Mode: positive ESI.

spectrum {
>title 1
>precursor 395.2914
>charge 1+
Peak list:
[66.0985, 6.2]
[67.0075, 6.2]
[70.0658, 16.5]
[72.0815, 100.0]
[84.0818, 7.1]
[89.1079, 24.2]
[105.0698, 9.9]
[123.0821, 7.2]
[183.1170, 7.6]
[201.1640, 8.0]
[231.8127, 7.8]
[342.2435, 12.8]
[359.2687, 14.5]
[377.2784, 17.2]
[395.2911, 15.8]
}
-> Best ion formula, uncertain: C22H39N2O4+. This scan alone may not settle the call. Confidence 0.90. RT 238 s.
Peaks:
  m/z 70.0658 C4H8N+
  m/z 72.0815 C4H10N+
  m/z 84.0818 C5H10N+
  m/z 89.1079 C4H13N2+
  m/z 105.0698 C8H9+
  m/z 183.1170 C14H15+
  m/z 201.1640 C15H21+
  m/z 342.2435 C22H32NO2+ (2 H2O + NH3 lost)
  m/z 359.2687 C22H35N2O2+ (2 H2O lost)
  m/z 395.2911 C22H39N2O4+ (precursor)

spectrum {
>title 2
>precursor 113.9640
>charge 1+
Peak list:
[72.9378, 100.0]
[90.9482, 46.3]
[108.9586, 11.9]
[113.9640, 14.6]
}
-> Reads as iron adduct ion (FeC2H4NO+). Confidence 0.97. RT 239 s.

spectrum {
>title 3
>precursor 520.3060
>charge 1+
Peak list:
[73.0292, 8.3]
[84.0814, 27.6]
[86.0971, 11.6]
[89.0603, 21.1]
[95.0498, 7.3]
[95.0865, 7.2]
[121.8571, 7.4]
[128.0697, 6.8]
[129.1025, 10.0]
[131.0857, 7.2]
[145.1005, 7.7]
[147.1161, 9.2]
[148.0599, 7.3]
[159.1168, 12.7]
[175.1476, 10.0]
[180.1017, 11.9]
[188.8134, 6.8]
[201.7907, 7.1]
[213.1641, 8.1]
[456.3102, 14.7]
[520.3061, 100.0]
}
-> Likely formula C27H47NO5S ([M+Na]+, ion C27H47NNaO5S+). Another ion of the same compound would help confirm this. Confidence 0.88. RT 240 s.
Peaks:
  m/z 73.0292 C3H5O2+
  m/z 84.0814 C5H10N+
  m/z 86.0971 C5H12N+
  m/z 95.0498 C6H7O+
  m/z 95.0865 C7H11+
  m/z 131.0857 C10H11+
  m/z 145.1005 C11H13+
  m/z 147.1161 C11H15+
  m/z 148.0599 C5H10NO4+
  m/z 159.1168 C12H15+
  m/z 175.1476 C13H19+
  m/z 180.1017 C10H14NO2+
  m/z 213.1641 C16H21+
  m/z 456.3102 C26H43NNaO4+ (CH4OS lost)
  m/z 520.3061 C27H47NNaO5S+ (precursor)

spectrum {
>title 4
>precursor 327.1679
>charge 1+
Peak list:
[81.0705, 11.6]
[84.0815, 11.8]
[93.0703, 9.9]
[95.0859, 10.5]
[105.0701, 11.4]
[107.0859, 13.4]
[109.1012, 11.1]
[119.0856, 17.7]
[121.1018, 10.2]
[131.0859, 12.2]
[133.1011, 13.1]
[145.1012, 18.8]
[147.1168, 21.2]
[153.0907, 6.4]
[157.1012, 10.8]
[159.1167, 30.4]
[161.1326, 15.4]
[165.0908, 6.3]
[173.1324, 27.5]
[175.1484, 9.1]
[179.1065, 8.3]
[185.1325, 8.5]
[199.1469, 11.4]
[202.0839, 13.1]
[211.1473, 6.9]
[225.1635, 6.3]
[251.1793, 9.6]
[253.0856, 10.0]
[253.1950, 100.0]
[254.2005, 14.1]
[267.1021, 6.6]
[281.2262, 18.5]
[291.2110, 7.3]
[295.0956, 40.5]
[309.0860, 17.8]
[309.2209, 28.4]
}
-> Best ion formula, uncertain: C17H24N2NaO3+. This scan alone may not settle the call. Confidence 0.79. RT 237 s.
Peaks:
  m/z 81.0705 C6H9+
  m/z 84.0815 C5H10N+
  m/z 93.0703 C7H9+
  m/z 95.0859 C7H11+
  m/z 105.0701 C8H9+
  m/z 107.0859 C8H11+
  m/z 109.1012 C8H13+
  m/z 119.0856 C9H11+
  m/z 121.1018 C9H13+
  m/z 131.0859 C10H11+
  m/z 133.1011 C10H13+
  m/z 145.1012 C11H13+
  m/z 147.1168 C11H15+
  m/z 153.0907 C9H13O2+
  m/z 157.1012 C12H13+
  m/z 159.1167 C12H15+
  m/z 161.1326 C12H17+
  m/z 165.0908 C10H13O2+
  m/z 173.1324 C13H17+
  m/z 175.1484 C13H19+
  m/z 179.1065 C11H15O2+
  m/z 185.1325 C14H17+
  m/z 202.0839 C10H13NNaO2+

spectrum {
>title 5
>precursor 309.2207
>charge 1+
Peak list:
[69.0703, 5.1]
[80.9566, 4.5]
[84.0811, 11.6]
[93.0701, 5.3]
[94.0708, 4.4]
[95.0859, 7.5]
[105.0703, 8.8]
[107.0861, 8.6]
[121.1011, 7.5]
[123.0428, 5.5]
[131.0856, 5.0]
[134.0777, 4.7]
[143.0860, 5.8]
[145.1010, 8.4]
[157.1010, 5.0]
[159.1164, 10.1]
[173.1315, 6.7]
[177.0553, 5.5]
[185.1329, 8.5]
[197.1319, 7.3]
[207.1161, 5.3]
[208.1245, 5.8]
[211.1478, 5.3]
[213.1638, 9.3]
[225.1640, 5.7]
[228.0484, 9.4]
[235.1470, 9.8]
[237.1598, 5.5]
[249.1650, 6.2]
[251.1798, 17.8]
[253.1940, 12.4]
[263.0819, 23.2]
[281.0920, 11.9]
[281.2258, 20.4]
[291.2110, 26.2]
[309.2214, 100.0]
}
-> Losses from the precursor: H2O to 291.2110, CO to 281.2258. By mass alone: 159.1164 C12H15+, 157.1010 C12H13+, 145.1010 C11H13+, 143.0860 C11H11+, 131.0856 C10H11+, 121.1011 C9H13+, 107.0861 C8H11+, 105.0703 C8H9+, 95.0859 C7H11+, 93.0701 C7H9+, 84.0811 C5H10N+, 69.0703 C5H9+. RT 243 s.

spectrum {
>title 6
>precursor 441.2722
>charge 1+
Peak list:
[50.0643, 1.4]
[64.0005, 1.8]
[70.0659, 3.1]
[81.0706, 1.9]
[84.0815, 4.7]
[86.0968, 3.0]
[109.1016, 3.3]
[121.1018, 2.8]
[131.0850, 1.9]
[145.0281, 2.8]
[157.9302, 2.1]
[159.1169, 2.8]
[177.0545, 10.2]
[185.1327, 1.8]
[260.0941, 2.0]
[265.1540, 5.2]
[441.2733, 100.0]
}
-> Best ion formula, uncertain: C24H38N2NaO4+. This scan alone may not settle the call. Confidence 0.73. RT 240 s.
Peaks:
  m/z 70.0659 C4H8N+
  m/z 81.0706 C6H9+
  m/z 84.0815 C5H10N+
  m/z 86.0968 C5H12N+
  m/z 109.1016 C8H13+
  m/z 121.1018 C9H13+
  m/z 131.0850 C10H11+
  m/z 145.0281 C9H5O2+
  m/z 159.1169 C12H15+
  m/z 177.0545 C10H9O3+
  m/z 185.1327 C14H17+
  m/z 265.1540 C14H21N2O3+
  m/z 441.2733 C24H38N2NaO4+ (precursor)
Ranked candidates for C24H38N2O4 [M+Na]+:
  CCCCCCCCCC(=O)NCCCCNC(=O)C=Cc1ccc(O)c(OC)c1 (in silico) (12%)
  not listed (88%)

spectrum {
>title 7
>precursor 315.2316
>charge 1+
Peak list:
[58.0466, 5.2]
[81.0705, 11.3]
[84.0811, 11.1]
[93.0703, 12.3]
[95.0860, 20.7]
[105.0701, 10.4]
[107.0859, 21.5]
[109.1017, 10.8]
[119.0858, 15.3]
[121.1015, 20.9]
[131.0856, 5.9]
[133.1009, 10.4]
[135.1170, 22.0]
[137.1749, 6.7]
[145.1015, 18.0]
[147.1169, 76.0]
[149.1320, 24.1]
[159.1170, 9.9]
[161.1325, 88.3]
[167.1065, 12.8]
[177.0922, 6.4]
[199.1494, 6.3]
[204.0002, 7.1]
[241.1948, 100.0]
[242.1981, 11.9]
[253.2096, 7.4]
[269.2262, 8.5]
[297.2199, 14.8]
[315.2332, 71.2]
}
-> By mass alone: 161.1325 C12H17+, 159.1170 C12H15+, 149.1320 C11H17+, 147.1169 C11H15+, 145.1015 C11H13+, 135.1170 C10H15+, 133.1009 C10H13+, 131.0856 C10H11+, 121.1015 C9H13+, 119.0858 C9H11+, 109.1017 C8H13+, 107.0859 C8H11+, 105.0701 C8H9+, 95.0860 C7H11+, 93.0703 C7H9+, 84.0811 C5H10N+, 81.0705 C6H9+. RT 242 s.

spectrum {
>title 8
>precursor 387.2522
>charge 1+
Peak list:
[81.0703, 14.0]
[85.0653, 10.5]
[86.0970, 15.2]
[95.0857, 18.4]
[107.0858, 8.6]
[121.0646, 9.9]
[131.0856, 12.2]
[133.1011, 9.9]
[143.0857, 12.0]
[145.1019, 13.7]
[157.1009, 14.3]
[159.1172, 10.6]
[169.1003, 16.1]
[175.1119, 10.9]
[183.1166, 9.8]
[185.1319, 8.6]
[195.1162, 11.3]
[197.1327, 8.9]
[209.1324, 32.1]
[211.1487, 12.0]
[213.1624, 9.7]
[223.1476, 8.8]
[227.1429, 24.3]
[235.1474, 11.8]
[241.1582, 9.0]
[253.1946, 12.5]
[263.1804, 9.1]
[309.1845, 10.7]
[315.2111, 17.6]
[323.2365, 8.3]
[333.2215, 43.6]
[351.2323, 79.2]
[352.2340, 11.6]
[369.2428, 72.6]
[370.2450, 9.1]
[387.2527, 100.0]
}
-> Losses from the precursor: H2O to 369.2428, 2 H2O to 351.2323, 3 H2O to 333.2215, CH2O2 + H2O to 323.2365. By mass alone: 159.1172 C12H15+, 157.1009 C12H13+, 145.1019 C11H13+, 143.0857 C11H11+, 133.1011 C10H13+, 131.0856 C10H11+, 121.0646 C8H9O+, 107.0858 C8H11+, 95.0857 C7H11+, 86.0970 C5H12N+, 85.0653 C5H9O+, 81.0703 C6H9+. RT 242 s.

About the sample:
Source: Rattus norvegicus
MS platform: Q Exactive
Material: feces
Extract: methanol-water methanol-water (1:1)
Time: time point 1
Treatment: control diet
Latitude and longitude as deposited: 42.06 N, 87.67 W
Strain: Sprague Dawley
Method: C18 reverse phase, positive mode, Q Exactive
Dataset: ONR Primary - Stool and Plasma
Tags: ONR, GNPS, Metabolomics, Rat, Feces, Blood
